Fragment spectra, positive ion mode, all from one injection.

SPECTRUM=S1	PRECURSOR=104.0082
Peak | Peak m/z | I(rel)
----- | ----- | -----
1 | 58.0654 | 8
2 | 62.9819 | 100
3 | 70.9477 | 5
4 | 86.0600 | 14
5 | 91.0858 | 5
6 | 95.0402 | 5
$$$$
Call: No confident match or formula. Elutes at 342 s.

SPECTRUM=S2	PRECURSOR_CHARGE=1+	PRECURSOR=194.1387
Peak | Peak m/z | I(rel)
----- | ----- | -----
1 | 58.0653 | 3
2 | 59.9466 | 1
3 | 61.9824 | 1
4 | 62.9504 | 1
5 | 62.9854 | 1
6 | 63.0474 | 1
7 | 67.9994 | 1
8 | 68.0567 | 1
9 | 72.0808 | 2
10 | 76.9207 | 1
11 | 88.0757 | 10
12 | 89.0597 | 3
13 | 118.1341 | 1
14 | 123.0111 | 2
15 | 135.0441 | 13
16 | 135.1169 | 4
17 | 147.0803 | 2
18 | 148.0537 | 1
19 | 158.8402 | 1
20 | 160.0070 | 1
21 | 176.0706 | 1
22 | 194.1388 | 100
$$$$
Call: The ion is C8H20NO4+. A better scan would help confirm this. Elutes at 313 s.

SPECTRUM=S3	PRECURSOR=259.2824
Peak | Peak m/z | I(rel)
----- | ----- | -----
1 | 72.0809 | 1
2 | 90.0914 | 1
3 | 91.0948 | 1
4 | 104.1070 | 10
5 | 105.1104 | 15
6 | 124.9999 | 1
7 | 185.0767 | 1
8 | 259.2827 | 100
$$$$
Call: No confident match or formula. Elutes at 221 s.

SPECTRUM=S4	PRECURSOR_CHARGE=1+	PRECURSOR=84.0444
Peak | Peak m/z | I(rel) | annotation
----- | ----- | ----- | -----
1 | 56.0497 | 25 | C3H6N+ (CO lost)
2 | 56.9389 | 2 | 
3 | 84.0444 | 100 | C4H6NO+ precursor
$$$$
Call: Ion C4H6NO+, likely [M+H]+ of C4H5NO; structure open. A better scan would help confirm this. Estimated probability 0.84. Elutes at 220 s.

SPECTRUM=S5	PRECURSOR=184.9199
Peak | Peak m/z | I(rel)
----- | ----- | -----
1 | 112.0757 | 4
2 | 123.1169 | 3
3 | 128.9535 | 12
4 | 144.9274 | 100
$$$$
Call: Likely inorganic or metal-containing ion. Estimated probability 0.65. Elutes at 343 s.

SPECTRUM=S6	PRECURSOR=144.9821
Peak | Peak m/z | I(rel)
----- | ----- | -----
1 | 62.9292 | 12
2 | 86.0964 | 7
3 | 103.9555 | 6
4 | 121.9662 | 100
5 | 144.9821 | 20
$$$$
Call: Likely inorganic or metal-containing ion. Estimated probability 0.80. Elutes at 263 s.

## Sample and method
Organism or sample type: Komagataella phaffii
Mass spectrometer: Q Exactive HF
Method: ZIC-pHILIC positive DDA, NCE 30
Dataset: Komagataella phaffii metabolites Zic-pHILIC
Accession: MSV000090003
